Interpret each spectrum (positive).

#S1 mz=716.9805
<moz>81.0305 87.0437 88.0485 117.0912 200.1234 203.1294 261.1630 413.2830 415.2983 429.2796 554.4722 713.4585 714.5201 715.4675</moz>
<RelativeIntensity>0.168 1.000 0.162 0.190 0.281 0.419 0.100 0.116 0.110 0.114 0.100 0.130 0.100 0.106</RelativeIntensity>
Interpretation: By mass alone: 117.0912 C6H13O2+, 87.0437 C4H7O2+. Elutes at 8.6 min.

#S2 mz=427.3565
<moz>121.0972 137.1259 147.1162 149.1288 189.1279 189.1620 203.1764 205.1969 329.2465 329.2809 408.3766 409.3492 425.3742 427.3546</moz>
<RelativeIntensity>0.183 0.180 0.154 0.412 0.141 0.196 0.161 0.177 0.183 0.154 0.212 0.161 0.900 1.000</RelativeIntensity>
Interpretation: Best ion formula, uncertain: C29H47O2+. Elutes at 8.3 min.

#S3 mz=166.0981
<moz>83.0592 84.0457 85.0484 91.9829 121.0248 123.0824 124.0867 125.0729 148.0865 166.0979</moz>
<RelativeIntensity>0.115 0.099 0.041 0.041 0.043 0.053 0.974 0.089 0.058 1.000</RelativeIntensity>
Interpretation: Neutral losses: C2H2O to 124.0867. By mass alone: 148.0865 C8H10N3+, 124.0867 C6H10N3+. Tentative formulas, best first: C8H12N3O+ (41% of fragment height). Elutes at 8.5 min.

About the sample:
Organism: Homo sapiens
Instrument: maXis
Study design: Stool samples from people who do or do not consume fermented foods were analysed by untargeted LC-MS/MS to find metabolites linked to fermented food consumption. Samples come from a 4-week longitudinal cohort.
Material: feces
Title: Danone fermentation study
Repository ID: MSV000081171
